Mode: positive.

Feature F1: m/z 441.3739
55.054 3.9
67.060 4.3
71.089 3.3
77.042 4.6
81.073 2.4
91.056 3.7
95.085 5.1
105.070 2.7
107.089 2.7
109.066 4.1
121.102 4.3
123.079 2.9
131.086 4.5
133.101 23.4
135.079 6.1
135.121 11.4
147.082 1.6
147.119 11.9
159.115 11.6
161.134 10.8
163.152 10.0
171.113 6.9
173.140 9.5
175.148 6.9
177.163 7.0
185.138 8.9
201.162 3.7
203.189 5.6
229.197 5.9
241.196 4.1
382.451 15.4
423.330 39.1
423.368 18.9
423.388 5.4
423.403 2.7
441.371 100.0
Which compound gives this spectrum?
Tentative composition C30H49O2+. Retention 493 s.

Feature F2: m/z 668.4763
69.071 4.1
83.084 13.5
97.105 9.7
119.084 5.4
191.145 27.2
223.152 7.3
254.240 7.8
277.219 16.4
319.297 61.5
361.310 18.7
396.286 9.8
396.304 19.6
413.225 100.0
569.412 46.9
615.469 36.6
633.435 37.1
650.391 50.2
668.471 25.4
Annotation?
Precursor loses H2O + NH3 to 633.435. By mass alone: 83.084 C6H11+. Retention 494 s.

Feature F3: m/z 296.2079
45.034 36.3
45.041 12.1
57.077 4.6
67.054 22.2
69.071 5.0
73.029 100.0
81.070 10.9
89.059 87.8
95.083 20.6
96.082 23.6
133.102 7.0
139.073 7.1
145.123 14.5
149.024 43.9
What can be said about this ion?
Tentative composition C13H30NO6+. A better scan would help confirm this. (p = 0.87). Retention 494 s.
Fragment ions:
  m/z 145.123 C8H17O2+ loss of C5H13NO4
  m/z 133.102 C10H13+ loss of C3H17NO6
  m/z 89.059 C4H9O2+
  m/z 81.070 C6H9+
  m/z 73.029 C3H5O2+
  m/z 69.071 C5H9+
  m/z 67.054 C5H7+
  m/z 45.034 C2H5O+

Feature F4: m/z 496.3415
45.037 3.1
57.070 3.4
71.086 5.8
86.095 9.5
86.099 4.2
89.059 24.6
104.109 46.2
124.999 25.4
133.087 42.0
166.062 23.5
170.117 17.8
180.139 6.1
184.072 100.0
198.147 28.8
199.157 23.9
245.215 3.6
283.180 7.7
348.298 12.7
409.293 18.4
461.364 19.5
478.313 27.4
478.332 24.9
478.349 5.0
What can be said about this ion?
Precursor loses H2O to 478.332. By mass alone: 89.059 C4H9O2+, 71.086 C5H11+. Often a marker: 89.059 (polyethylene glycol unit); isomers are possible. Retention 491 s.

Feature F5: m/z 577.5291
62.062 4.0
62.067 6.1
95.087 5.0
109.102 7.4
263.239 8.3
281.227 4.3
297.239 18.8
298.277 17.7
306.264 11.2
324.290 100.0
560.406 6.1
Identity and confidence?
Tentative composition C36H69N2O3+. This ion alone may not settle the call. (p = 0.66). Retention 495 s.
Fragment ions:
  m/z 324.290 C20H38NO2+
  m/z 298.277 C18H36NO2+
  m/z 281.227 C21H29+
  m/z 263.239 C18H31O+
  m/z 109.102 C8H13+
  m/z 62.062 C2H8NO+

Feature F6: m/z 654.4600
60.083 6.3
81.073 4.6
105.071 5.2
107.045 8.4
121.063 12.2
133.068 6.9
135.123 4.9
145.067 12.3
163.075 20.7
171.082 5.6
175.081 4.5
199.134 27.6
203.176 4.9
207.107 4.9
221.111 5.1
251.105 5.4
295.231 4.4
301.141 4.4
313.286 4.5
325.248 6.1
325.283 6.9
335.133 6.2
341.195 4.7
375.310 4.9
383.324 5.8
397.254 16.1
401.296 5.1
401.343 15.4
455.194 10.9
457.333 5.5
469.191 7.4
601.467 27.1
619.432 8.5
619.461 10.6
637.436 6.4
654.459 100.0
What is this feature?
Precursor loses NH3 to 637.436. By mass alone: 105.071 C8H9+. Retention 493 s.

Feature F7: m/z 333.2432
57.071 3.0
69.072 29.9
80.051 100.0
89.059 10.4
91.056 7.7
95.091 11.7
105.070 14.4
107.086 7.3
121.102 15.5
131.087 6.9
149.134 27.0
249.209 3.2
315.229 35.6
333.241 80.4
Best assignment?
Tentative composition C19H34NaO3+. This ion alone may not settle the call. Retention 494 s.

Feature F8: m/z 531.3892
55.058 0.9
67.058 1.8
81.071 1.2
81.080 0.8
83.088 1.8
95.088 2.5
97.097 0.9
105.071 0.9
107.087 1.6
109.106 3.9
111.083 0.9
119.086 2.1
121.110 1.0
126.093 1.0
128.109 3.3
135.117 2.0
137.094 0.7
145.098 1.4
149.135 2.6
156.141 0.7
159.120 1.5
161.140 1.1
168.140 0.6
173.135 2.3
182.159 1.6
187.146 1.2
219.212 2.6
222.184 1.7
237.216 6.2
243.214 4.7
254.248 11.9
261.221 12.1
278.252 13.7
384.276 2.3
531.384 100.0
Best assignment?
Ion formula C27H56NaO8+; adduct and structure open. This ion alone may not settle the call. Retention 493 s.

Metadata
Source given for the study: unidentified soil organisms
Acquired on: TripleTOF 5600
Sample: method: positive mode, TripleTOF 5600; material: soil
Title: Nitrogen deposition soil samples
